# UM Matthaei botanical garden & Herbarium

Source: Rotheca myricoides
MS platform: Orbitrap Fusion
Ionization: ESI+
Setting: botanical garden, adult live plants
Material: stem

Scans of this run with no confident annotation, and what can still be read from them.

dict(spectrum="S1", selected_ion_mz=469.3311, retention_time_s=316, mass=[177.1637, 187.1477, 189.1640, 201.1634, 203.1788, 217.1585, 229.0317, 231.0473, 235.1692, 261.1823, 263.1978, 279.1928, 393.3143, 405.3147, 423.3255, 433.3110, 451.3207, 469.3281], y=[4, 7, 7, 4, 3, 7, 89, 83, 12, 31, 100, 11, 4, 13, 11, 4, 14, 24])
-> Best ion formula, uncertain: C30H45O4+.

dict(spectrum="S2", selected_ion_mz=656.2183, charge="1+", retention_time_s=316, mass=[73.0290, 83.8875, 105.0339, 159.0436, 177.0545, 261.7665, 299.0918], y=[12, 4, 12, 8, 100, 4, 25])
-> C29H38NO16+; most likely C29H34O16 as [M+NH4]+. No structure assigned.
Annotated peaks: 73.0290 = C3H5O2+ | 105.0339 = C7H5O+ | 159.0436 = C10H7O2+ | 177.0545 = C10H9O3+ | 299.0918 = C17H15O5+

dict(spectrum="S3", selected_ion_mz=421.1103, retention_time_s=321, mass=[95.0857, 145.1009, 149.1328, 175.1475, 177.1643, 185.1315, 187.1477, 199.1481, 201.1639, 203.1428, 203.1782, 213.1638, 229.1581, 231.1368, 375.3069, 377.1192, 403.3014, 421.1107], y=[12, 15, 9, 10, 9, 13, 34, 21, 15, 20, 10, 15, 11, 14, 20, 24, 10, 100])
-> C18H22NaO10+; most likely C18H22O10 as [M+Na]+. No structure assigned. A better scan would help confirm this.
Annotated peaks: 95.0857 = C7H11+ | 145.1009 = C11H13+ | 149.1328 = C11H17+ | 175.1475 = C13H19+ | 187.1477 = C14H19+ | 203.1428 = C14H19O+ | 421.1107 = C18H22NaO10+ (precursor)

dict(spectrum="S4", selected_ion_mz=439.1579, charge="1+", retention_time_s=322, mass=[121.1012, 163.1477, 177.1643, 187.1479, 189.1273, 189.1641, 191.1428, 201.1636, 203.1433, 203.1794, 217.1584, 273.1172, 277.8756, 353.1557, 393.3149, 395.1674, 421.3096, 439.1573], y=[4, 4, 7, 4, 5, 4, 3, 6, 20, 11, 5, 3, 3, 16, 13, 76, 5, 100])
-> Precursor loses CO2 to 395.1674. Fragments with one fitting formula: 163.1477 C12H19+. Formula: undetermined. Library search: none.

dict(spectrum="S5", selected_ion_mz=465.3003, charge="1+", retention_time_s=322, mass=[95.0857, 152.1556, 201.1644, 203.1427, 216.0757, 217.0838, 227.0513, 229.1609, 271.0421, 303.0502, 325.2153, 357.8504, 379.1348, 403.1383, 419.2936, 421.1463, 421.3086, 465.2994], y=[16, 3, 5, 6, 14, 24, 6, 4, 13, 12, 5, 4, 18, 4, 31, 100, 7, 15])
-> Ion formula C30H41O4+; adduct and structure open. A better scan would help confirm this.

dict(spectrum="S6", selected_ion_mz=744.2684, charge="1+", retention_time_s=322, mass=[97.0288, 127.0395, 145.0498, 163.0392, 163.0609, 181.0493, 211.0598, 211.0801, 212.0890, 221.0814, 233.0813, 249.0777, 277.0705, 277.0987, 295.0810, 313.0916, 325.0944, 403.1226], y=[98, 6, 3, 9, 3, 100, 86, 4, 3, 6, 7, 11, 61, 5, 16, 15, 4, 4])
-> Best ion formula, uncertain: C33H46NO18+.
Annotated peaks: 97.0288 = C5H5O2+ | 127.0395 = C6H7O3+ | 163.0392 = C9H7O3+ | 181.0493 = C9H9O4+ | 211.0598 = C10H11O5+ | 221.0814 = C12H13O4+ | 233.0813 = C13H13O4+ | 249.0777 = C16H11NO2+• | 277.0705 = C14H13O6+ | 295.0810 = C14H15O7+ | 313.0916 = C14H17O8+

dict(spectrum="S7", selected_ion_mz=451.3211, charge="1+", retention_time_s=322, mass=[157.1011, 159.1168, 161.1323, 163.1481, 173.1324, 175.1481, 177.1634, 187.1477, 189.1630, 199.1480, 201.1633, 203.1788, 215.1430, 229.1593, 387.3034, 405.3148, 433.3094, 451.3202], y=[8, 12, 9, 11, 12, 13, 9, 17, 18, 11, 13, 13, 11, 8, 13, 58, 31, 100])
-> Tentatively Dysolenticin B, CC(C)=CC1C=C(C2CCC3(C)C4=CCC5C(C)(C)C(=O)CCC5(C)C4CCC23C)C(=O)O1 (C30H42O3, [M+H]+). Likely class: Prenol lipids.
Possible structures for C30H42O3 [M+H]+ (probability): 69% Dysolenticin B, CC(C)=CC1C=C(C2CCC3(C)C4=CCC5C(C)(C)C(=O)CCC5(C)C4CCC23C)C(=O)O1 | 31% something else
Annotated peaks: 157.1011 = C12H13+ | 159.1168 = C12H15+ | 161.1323 = C12H17+ | 163.1481 = C12H19+ | 173.1324 = C13H17+ | 175.1481 = C13H19+ | 177.1634 = C13H21+ | 187.1477 = C14H19+ | 189.1630 = C14H21+ | 199.1480 = C15H19+ | 201.1633 = C15H21+ | 203.1788 = C15H23+ | 215.1430 = C15H19O+ | 229.1593 = C16H21O+ | 405.3148 = C29H41O+ loss of CH2O2 | 433.3094 = C30H41O2+ loss of H2O | 451.3202 = C30H43O3+ (precursor)

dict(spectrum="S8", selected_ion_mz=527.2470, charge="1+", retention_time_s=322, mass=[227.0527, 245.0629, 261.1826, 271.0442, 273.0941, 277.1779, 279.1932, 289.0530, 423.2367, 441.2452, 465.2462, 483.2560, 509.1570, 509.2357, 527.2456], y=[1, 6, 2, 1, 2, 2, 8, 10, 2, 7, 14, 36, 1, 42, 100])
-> C24H40NaO11+; most likely C24H40O11 as [M+Na]+. No structure assigned.
Annotated peaks: 245.0629 = C8H14NaO7+ | 261.1826 = C15H26NaO2+ | 273.0941 = C10H18NaO7+ | 277.1779 = C15H26NaO3+ | 279.1932 = C15H28NaO3+ | 289.0530 = C9H14NaO9+ | 441.2452 = C21H38NaO8+ loss of C3H2O3 | 465.2462 = C23H38NaO8+ loss of CH2O3 | 483.2560 = C23H40NaO9+ loss of CO2 | 509.2357 = C24H38NaO10+ loss of H2O | 527.2456 = C24H40NaO11+ (precursor)

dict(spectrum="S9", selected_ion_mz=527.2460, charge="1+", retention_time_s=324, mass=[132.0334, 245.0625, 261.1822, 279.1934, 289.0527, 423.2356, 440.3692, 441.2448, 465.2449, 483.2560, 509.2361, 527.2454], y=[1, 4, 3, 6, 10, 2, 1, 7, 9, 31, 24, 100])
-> C24H40NaO11+; most likely C24H40O11 as [M+Na]+. No structure assigned.
Annotated peaks: 245.0625 = C8H14NaO7+ | 261.1822 = C15H26NaO2+ | 279.1934 = C15H28NaO3+ | 289.0527 = C9H14NaO9+ | 423.2356 = C21H36NaO7+ loss of C3H4O4 | 441.2448 = C21H38NaO8+ loss of C3H2O3 | 465.2449 = C23H38NaO8+ loss of CH2O3 | 483.2560 = C23H40NaO9+ loss of CO2 | 509.2361 = C24H38NaO10+ loss of H2O | 527.2454 = C24H40NaO11+ (precursor)

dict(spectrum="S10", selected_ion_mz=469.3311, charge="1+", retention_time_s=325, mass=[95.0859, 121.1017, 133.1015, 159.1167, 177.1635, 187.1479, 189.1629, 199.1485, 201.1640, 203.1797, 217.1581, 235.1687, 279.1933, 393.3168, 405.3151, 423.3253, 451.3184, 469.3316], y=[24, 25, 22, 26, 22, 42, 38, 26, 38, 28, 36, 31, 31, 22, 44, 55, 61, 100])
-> Ion formula C30H45O4+; adduct and structure open.
Annotated peaks: 95.0859 = C7H11+ | 121.1017 = C9H13+ | 133.1015 = C10H13+ | 159.1167 = C12H15+ | 177.1635 = C13H21+ | 187.1479 = C14H19+ | 189.1629 = C14H21+ | 199.1485 = C15H19+ | 201.1640 = C15H21+ | 203.1797 = C15H23+ | 217.1581 = C15H21O+ | 235.1687 = C15H23O2+ | 405.3151 = C29H41O+ loss of CH2O2 + H2O | 423.3253 = C29H43O2+ loss of CH2O2 | 469.3316 = C30H45O4+ (precursor)

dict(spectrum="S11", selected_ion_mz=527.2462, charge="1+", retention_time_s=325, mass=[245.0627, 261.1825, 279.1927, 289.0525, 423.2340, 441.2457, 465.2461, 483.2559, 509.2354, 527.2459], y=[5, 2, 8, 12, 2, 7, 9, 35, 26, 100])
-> C24H40NaO11+; most likely C24H40O11 as [M+Na]+. No structure assigned.
Annotated peaks: 245.0627 = C8H14NaO7+ | 261.1825 = C15H26NaO2+ | 279.1927 = C15H28NaO3+ | 289.0525 = C9H14NaO9+ | 441.2457 = C21H38NaO8+ loss of C3H2O3 | 465.2461 = C23H38NaO8+ loss of CH2O3 | 483.2559 = C23H40NaO9+ loss of CO2 | 509.2354 = C24H38NaO10+ loss of H2O | 527.2459 = C24H40NaO11+ (precursor)

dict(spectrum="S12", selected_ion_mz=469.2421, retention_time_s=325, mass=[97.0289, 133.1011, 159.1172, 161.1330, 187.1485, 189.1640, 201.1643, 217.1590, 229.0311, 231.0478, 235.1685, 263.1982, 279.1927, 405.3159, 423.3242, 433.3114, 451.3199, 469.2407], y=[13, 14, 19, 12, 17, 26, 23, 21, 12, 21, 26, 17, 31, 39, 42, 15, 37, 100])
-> Best ion formula, uncertain: C24H37O9+. A better scan would help confirm this.
Annotated peaks: 97.0289 = C5H5O2+ | 133.1011 = C10H13+ | 159.1172 = C12H15+ | 161.1330 = C12H17+ | 187.1485 = C14H19+ | 189.1640 = C14H21+ | 201.1643 = C15H21+ | 217.1590 = C15H21O+ | 235.1685 = C15H23O2+ | 469.2407 = C24H37O9+ (precursor)

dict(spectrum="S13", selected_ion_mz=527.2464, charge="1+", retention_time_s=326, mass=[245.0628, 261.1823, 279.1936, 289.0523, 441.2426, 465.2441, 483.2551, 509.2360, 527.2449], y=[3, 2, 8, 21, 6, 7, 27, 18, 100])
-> C24H40NaO11+; most likely C24H40O11 as [M+Na]+. No structure assigned.
Annotated peaks: 245.0628 = C8H14NaO7+ | 261.1823 = C15H26NaO2+ | 279.1936 = C15H28NaO3+ | 289.0523 = C9H14NaO9+ | 509.2360 = C24H38NaO10+ loss of H2O | 527.2449 = C24H40NaO11+ (precursor)

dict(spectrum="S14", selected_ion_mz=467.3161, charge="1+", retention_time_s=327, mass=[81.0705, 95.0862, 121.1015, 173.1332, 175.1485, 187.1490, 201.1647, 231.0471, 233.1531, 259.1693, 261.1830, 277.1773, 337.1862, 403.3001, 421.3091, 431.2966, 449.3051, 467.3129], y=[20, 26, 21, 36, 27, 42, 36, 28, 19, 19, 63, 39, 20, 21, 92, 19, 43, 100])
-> Best ion formula, uncertain: C30H43O4+.
Annotated peaks: 81.0705 = C6H9+ | 95.0862 = C7H11+ | 121.1015 = C9H13+ | 173.1332 = C13H17+ | 175.1485 = C13H19+ | 187.1490 = C14H19+ | 201.1647 = C15H21+ | 233.1531 = C15H21O2+ | 259.1693 = C17H23O2+ | 403.3001 = C29H39O+ loss of CH2O2 + H2O | 421.3091 = C29H41O2+ loss of CH2O2 | 449.3051 = C30H41O3+ loss of H2O | 467.3129 = C30H43O4+ (precursor)

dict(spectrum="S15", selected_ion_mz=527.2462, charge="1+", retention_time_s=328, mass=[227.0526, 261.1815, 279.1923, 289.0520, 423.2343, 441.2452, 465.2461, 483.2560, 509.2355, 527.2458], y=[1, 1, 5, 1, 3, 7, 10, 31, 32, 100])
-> C24H40NaO11+; most likely C24H40O11 as [M+Na]+. No structure assigned.
Annotated peaks: 279.1923 = C15H28NaO3+ | 423.2343 = C21H36NaO7+ loss of C3H4O4 | 441.2452 = C21H38NaO8+ loss of C3H2O3 | 465.2461 = C23H38NaO8+ loss of CH2O3 | 483.2560 = C23H40NaO9+ loss of CO2 | 509.2355 = C24H38NaO10+ loss of H2O | 527.2458 = C24H40NaO11+ (precursor)

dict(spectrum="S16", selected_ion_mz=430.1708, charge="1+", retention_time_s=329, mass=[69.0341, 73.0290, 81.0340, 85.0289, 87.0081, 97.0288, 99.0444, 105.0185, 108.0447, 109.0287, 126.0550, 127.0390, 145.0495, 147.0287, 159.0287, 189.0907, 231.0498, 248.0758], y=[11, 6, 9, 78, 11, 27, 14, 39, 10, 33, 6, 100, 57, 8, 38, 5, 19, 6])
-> Tentatively C=CCc1ccc(OC2OC(COC(=O)CC(=O)O)C(O)C(O)C2O)c(OC)c1 or a related isomer (C19H24O10, [M+NH4]+).
Possible structures for C19H24O10 [M+NH4]+ (probability): 26% C=CCc1ccc(OC2OC(COC(=O)CC(=O)O)C(O)C(O)C2O)c(OC)c1 | 74% something else
Annotated peaks: 69.0341 = C4H5O+ | 73.0290 = C3H5O2+ | 81.0340 = C5H5O+ | 85.0289 = C4H5O2+ | 87.0081 = C3H3O3+ | 97.0288 = C5H5O2+ | 99.0444 = C5H7O2+ | 105.0185 = C3H5O4+ | 109.0287 = C6H5O2+ | 127.0390 = C6H7O3+ | 145.0495 = C6H9O4+ | 147.0287 = C5H7O5+ | 159.0287 = C6H7O5+ | 189.0907 = C12H13O2+ | 231.0498 = C9H11O7+ loss of C10H17NO3 | 248.0758 = C9H14NO7+ loss of C10H14O3

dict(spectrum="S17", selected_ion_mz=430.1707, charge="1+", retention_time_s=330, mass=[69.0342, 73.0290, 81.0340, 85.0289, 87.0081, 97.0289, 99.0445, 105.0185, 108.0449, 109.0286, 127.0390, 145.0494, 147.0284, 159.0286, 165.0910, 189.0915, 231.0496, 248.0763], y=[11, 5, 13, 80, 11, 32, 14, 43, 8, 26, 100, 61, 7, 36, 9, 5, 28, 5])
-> Tentatively C=CCc1ccc(OC2OC(COC(=O)CC(=O)O)C(O)C(O)C2O)c(OC)c1 or a related isomer (C19H24O10, [M+NH4]+).
Possible structures for C19H24O10 [M+NH4]+ (probability): 26% C=CCc1ccc(OC2OC(COC(=O)CC(=O)O)C(O)C(O)C2O)c(OC)c1 | 74% something else
Annotated peaks: 69.0342 = C4H5O+ | 73.0290 = C3H5O2+ | 81.0340 = C5H5O+ | 85.0289 = C4H5O2+ | 87.0081 = C3H3O3+ | 97.0289 = C5H5O2+ | 99.0445 = C5H7O2+ | 105.0185 = C3H5O4+ | 109.0286 = C6H5O2+ | 127.0390 = C6H7O3+ | 145.0494 = C6H9O4+ | 147.0284 = C5H7O5+ | 159.0286 = C6H7O5+ | 165.0910 = C10H13O2+ | 189.0915 = C12H13O2+ | 231.0496 = C9H11O7+ loss of C10H17NO3 | 248.0763 = C9H14NO7+ loss of C10H14O3

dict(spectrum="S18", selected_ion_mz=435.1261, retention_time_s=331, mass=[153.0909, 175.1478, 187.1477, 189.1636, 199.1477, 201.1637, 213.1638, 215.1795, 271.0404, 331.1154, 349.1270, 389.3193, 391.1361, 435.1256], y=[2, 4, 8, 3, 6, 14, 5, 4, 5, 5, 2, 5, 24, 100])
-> Best ion formula, uncertain: C19H24NaO10+. A better scan would help confirm this.
Possible structures for C19H24O10 [M+Na]+ (probability): 24% C=CCc1ccc(OC2OC(COC(=O)CC(=O)O)C(O)C(O)C2O)c(OC)c1 | 76% something else
Annotated peaks: 153.0909 = C9H13O2+ | 175.1478 = C13H19+ | 187.1477 = C14H19+ | 189.1636 = C14H21+ | 199.1477 = C15H19+ | 201.1637 = C15H21+ | 331.1154 = C16H20NaO6+ loss of C3H4O4 | 349.1270 = C16H22NaO7+ loss of C3H2O3 | 391.1361 = C18H24NaO8+ loss of CO2 | 435.1256 = C19H24NaO10+ (precursor)

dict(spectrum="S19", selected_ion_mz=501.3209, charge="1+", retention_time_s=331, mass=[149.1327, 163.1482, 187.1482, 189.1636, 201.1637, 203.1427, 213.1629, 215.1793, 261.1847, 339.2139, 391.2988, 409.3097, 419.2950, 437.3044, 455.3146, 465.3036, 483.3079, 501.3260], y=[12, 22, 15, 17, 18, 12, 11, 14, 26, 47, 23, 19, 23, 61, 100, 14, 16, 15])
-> C30H45O6+; most likely C30H44O6 as [M+H]+. No structure assigned.
Annotated peaks: 149.1327 = C11H17+ | 163.1482 = C12H19+ | 187.1482 = C14H19+ | 189.1636 = C14H21+ | 201.1637 = C15H21+ | 203.1427 = C14H19O+ | 213.1629 = C16H21+ | 215.1793 = C16H23+ | 261.1847 = C17H25O2+ | 391.2988 = C28H39O+ loss of C2H6O5 | 409.3097 = C28H41O2+ loss of C2H4O4 | 419.2950 = C29H39O2+ loss of CH6O4 | 437.3044 = C29H41O3+ loss of CH2O2 + H2O | 455.3146 = C29H43O4+ loss of CH2O2 | 501.3260 = C30H45O6+ (precursor)

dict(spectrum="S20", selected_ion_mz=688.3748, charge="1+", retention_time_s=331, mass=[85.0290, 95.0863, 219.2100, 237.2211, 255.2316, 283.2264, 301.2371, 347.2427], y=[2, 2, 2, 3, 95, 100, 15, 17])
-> Candidate ion formulas, none certain: C30H58NO16+, score 0.88. If right, neutral C30H54O16, [M+NH4]+. Assuming C30H58NO16+: assigned ions: 347.2427 C18H35O6+, 301.2371 C17H33O4+, 283.2264 C17H31O3+, 255.2316 C16H31O2+. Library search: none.

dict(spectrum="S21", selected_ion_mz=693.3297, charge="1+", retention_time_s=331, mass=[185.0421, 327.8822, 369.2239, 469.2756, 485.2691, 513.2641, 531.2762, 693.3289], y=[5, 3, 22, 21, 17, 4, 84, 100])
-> Precursor loses C6H10O5 to 531.2762, C12H20O10 to 369.2239. Formula: undetermined. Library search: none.

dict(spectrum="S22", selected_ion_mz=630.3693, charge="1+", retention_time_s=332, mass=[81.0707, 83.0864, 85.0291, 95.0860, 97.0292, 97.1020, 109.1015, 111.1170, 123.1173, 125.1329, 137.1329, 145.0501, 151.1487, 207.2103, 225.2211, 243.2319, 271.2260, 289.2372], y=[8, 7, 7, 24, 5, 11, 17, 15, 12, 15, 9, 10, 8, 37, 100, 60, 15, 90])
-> Fragments with one fitting formula: 137.1329 C10H17+, 125.1329 C9H17+, 123.1173 C9H15+, 111.1170 C8H15+, 109.1015 C8H13+, 95.0860 C7H11+. Formula: undetermined. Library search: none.

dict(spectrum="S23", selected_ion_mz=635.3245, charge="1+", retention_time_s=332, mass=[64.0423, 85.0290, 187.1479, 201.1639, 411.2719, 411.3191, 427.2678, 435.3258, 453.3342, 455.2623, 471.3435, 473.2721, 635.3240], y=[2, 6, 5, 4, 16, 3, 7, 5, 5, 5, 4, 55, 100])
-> C28H52NaO14+; most likely C28H52O14 as [M+Na]+. No structure assigned. A better scan would help confirm this.
Possible structures for C28H52O14 [M+Na]+ (probability): 5% CC(CCCCCCCCCCCC(CC(=O)O)OC1OC(CO)C(O)C(O)C1O)OC1OC(CO)C(O)C(O)C1O (in silico) | 4% O=C(O)C(O)CCCCCCCCCCCCCCOC1OC(CO)C(OC2OC(CO)C(O)C(O)C2O)C(O)C1O | 4% O=C(O)CCCCCCCCCCCCCC(O)COC1OC(CO)C(OC2OC(CO)C(O)C(O)C2O)C(O)C1O | 87% something else
Annotated peaks: 85.0290 = C4H5O2+ | 187.1479 = C14H19+ | 201.1639 = C15H21+ | 411.2719 = C21H40NaO6+ | 427.2678 = C21H40NaO7+ | 455.2623 = C22H40NaO8+ loss of C6H12O6 | 473.2721 = C22H42NaO9+ loss of C6H10O5 | 635.3240 = C28H52NaO14+ (precursor)

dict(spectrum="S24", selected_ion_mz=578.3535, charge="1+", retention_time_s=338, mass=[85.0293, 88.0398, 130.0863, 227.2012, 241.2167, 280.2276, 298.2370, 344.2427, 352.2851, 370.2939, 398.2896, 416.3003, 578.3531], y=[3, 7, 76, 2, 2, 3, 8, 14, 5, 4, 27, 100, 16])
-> Best ion formula, uncertain: C28H52NO11+.
Annotated peaks: 88.0398 = C3H6NO2+ | 130.0863 = C6H12NO2+ | 298.2370 = C17H32NO3+ | 344.2427 = C18H34NO5+ | 352.2851 = C21H38NO3+ | 398.2896 = C22H40NO5+ loss of C6H12O6 | 416.3003 = C22H42NO6+ loss of C6H10O5 | 578.3531 = C28H52NO11+ (precursor)

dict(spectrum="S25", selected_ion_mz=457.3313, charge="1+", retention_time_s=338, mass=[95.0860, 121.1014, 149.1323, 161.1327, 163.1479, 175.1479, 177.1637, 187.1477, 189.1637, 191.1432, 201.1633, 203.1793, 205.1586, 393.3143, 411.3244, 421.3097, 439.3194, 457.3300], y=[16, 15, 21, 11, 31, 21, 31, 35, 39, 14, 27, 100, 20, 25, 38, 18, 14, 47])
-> C29H45O4+; most likely C29H44O4 as [M+H]+. No structure assigned. Likely class: Prenol lipids.
Annotated peaks: 95.0860 = C7H11+ | 121.1014 = C9H13+ | 149.1323 = C11H17+ | 161.1327 = C12H17+ | 163.1479 = C12H19+ | 175.1479 = C13H19+ | 177.1637 = C13H21+ | 187.1477 = C14H19+ | 189.1637 = C14H21+ | 191.1432 = C13H19O+ | 201.1633 = C15H21+ | 203.1793 = C15H23+ | 205.1586 = C14H21O+ | 393.3143 = C28H41O+ loss of CH2O2 + H2O | 421.3097 = C29H41O2+ loss of 2 H2O | 457.3300 = C29H45O4+ (precursor)
